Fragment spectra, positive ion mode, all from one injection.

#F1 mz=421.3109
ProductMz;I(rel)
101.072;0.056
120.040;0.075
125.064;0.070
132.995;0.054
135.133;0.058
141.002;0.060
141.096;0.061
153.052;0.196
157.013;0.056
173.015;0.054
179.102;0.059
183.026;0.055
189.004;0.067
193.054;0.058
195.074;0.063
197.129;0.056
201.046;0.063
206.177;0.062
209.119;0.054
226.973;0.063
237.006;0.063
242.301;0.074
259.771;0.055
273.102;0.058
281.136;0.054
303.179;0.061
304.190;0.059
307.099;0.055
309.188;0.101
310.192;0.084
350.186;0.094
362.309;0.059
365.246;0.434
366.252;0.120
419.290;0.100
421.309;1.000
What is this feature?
Mass differences fit C4H8 to 365.246. By mass alone: 101.072 C4H9N2O+. Eluted at 14.2 min.

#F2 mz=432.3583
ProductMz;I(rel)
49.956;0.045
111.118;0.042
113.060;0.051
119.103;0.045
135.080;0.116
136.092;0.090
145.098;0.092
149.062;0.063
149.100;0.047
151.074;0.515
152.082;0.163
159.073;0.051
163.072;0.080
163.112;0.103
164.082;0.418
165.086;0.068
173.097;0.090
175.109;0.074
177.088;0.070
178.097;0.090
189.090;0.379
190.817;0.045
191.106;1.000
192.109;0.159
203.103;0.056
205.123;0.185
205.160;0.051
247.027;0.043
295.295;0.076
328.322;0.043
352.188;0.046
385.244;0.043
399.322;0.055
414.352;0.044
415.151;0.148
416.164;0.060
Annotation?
Tentative formulas, best first: C26H46N3O2+, score 0.21. Eluted at 13.5 min.

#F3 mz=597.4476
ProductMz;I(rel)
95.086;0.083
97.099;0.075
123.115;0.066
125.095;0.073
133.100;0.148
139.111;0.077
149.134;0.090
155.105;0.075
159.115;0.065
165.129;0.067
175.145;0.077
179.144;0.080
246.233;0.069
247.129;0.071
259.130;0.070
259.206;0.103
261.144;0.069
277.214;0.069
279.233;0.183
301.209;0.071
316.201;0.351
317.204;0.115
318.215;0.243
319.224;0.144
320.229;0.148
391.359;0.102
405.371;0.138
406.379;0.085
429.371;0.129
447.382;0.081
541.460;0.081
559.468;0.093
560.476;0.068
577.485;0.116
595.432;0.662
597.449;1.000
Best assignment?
Tentative formulas, best first: C33H61N2O7+, score 0.13. By mass alone: 95.086 C7H11+. Eluted at 13.2 min.

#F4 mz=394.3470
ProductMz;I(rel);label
106.065;0.006;
134.097;0.172;C9H12N+
135.100;0.020;
322.251;0.025;C23H32N+ from *C(C)(C)c1ccc(Nc2ccc(C(C)(C)CC(C)(C)C)cc2)cc1
323.258;0.032;
324.263;0.007;
394.347;1.000;C28H44N+ precursor
Which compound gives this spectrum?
[M+H]+ of C28H43N, probably DODPA, CC(C)(C)CC(C)(C)c1ccc(Nc2ccc(C(C)(C)CC(C)(C)C)cc2)cc1. Class: Benzene and substituted derivatives. Confidence 0.71. Eluted at 14.1 min.
Ranked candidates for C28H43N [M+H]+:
- DODPA, CC(C)(C)CC(C)(C)c1ccc(Nc2ccc(C(C)(C)CC(C)(C)C)cc2)cc1: 0.71
- CCCCCC(C)(C)c1ccc(Nc2ccc(C(C)(C)CCCCC)cc2)cc1: 0.12
- CCC(C)(C)C(C)(C)c1ccc(Nc2ccc(C(C)(C)C(C)(C)CC)cc2)cc1: 0.04
- none of these: 0.13

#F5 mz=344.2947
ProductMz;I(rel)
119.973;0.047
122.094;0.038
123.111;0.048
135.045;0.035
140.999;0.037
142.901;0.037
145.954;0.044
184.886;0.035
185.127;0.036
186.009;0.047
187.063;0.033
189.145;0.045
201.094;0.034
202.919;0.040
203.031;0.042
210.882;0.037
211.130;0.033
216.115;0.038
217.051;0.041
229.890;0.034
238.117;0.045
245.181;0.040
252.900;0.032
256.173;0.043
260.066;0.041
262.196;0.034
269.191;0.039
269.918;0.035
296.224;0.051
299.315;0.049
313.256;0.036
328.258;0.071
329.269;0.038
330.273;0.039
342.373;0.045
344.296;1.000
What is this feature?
Tentative composition C23H38NO+. This scan alone may not settle the call. Eluted at 13.9 min.

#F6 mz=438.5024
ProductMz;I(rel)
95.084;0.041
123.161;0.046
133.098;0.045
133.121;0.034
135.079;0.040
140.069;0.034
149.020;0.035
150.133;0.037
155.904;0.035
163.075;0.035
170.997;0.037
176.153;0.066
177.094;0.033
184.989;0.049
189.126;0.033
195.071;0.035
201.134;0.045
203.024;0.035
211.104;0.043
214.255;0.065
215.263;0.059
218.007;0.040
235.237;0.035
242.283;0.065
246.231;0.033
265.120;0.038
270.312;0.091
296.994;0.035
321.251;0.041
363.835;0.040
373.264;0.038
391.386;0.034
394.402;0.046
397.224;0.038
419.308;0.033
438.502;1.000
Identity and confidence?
Tentative composition C30H64N+. This scan alone may not settle the call. Eluted at 13.3 min.

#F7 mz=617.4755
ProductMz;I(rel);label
317.207;0.008;
321.248;0.005;
333.201;0.006;
335.219;0.050;
337.234;0.200;
338.239;0.040;
339.250;0.055;
340.253;0.013;
475.991;0.006;
540.007;0.007;
597.445;0.005;
599.467;0.013;C36H64NaO5+ (loss of H2O)
600.470;0.006;
614.457;0.006;
615.458;0.167;
617.475;1.000;C36H66NaO6+ precursor
Annotation?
Ion C36H66NaO6+, likely [M+Na]+ of C36H66O6; structure open. Confidence 0.82. Eluted at 13.2 min.

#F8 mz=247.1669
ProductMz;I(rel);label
107.061;0.120;C6H7N2+
124.087;1.000;C6H10N3+
125.088;0.082;
148.087;0.382;C8H10N3+ (loss of C4H9N3)
149.088;0.049;
165.113;0.189;C8H13N4+ (loss of C4H6N2)
189.113;0.041;C10H13N4+ (loss of C2H6N2)
230.137;0.029;
Identity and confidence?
Tentative composition C12H19N6+. Confidence 0.74. Eluted at 16.2 min.

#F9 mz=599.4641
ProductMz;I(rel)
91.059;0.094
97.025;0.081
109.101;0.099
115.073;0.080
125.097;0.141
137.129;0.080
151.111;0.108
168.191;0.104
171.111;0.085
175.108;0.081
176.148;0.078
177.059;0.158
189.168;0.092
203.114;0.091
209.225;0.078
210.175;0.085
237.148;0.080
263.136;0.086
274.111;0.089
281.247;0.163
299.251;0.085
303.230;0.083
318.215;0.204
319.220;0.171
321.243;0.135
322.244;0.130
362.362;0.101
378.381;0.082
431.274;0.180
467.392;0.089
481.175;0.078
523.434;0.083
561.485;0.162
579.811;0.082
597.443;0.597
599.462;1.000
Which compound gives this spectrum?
Tentative formulas, best first: C33H63N2O7+, score 0.09. By mass alone: 125.097 C8H13O+, 109.101 C8H13+. Eluted at 13.6 min.

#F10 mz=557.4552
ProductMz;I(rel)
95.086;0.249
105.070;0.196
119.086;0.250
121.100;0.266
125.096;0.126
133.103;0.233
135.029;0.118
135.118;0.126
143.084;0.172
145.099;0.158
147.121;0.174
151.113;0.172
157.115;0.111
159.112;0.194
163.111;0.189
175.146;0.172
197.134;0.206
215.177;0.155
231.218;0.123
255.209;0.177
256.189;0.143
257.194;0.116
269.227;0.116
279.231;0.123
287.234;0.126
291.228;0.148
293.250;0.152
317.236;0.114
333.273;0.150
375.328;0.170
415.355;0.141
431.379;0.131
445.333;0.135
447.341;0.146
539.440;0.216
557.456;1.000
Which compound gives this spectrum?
Tentative composition C36H61O4+. Eluted at 13.3 min.

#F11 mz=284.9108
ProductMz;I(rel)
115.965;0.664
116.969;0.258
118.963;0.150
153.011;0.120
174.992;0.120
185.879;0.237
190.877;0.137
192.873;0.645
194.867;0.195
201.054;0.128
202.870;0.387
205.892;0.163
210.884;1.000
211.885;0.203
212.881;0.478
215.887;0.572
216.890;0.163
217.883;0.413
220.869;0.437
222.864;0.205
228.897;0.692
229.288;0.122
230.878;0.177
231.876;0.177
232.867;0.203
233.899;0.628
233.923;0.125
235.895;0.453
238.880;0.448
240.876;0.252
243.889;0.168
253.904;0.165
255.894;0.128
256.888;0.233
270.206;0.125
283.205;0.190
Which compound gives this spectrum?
Likely inorganic or metal-containing ion. Confidence 0.80. Eluted at 15.5 min.

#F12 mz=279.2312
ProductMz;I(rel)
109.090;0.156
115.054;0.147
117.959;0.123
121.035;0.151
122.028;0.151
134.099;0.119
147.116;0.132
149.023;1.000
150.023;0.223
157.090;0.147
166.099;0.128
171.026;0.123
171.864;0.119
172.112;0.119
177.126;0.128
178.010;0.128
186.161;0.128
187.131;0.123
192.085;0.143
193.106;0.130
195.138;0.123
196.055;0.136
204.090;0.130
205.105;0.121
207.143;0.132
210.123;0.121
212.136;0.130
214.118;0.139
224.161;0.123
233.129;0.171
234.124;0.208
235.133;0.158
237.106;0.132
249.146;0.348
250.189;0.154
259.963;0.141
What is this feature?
Tentative composition C18H31O2+. This scan alone may not settle the call. Some main peaks are unassigned, so the spectrum may be mixed. Eluted at 13.3 min.

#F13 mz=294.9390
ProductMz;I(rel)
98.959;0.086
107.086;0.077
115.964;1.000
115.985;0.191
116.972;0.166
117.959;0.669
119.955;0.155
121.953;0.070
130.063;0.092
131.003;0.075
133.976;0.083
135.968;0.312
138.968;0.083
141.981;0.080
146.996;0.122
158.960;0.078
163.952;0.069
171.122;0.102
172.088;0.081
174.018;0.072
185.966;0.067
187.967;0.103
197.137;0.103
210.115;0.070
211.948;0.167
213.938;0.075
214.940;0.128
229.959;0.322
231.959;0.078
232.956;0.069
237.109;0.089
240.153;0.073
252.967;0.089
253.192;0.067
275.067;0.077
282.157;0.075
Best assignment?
No annotation. Eluted at 14.6 min.

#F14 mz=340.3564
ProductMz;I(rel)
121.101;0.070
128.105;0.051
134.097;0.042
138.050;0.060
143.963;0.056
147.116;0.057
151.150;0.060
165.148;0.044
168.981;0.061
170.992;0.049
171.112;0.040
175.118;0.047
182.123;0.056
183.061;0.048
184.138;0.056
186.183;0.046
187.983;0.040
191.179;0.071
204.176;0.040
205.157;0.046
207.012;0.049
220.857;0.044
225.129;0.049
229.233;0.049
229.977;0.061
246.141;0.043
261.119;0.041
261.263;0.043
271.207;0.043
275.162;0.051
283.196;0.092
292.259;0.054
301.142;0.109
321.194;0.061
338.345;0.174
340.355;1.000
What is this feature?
Tentative composition C22H46NO+. The call may need more than this one scan. Eluted at 14.1 min.

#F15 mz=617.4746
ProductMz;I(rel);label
109.117;0.013;
125.104;0.014;
135.082;0.011;
137.050;0.012;
165.127;0.016;
199.097;0.011;
227.997;0.010;
270.932;0.012;
291.950;0.011;
303.235;0.015;
317.208;0.024;
319.221;0.022;C18H32NaO3+
321.247;0.015;
323.195;0.011;
332.829;0.011;
335.219;0.060;
336.219;0.022;
337.234;0.518;
338.236;0.083;
338.317;0.012;
339.249;0.190;C18H36NaO4+
339.381;0.013;
340.256;0.024;
385.014;0.012;
402.259;0.012;
452.781;0.012;
535.900;0.012;
540.012;0.023;
615.458;0.068;
617.473;1.000;C36H66NaO6+ precursor
What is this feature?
Ion C36H66NaO6+, likely [M+Na]+ of C36H66O6; structure open. Confidence 0.77. Eluted at 13.4 min.

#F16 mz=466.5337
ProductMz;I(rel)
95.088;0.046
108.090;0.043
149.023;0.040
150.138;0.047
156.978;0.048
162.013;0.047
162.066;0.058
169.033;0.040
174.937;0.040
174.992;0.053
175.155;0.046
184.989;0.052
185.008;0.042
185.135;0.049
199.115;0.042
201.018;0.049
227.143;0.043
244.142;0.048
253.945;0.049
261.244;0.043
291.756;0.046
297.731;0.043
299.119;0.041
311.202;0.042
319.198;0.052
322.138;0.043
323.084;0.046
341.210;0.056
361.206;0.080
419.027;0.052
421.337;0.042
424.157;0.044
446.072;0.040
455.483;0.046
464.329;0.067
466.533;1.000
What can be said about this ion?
Tentative composition C32H68N+. This scan alone may not settle the call. Eluted at 13.9 min.

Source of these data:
Organisms in the study include: Homo sapiens, Rattus norvegicus
Mass spectrometer: maXis
Preparation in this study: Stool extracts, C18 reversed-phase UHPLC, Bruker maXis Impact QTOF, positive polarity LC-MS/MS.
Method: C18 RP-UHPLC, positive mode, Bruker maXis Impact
Material: stool
Project: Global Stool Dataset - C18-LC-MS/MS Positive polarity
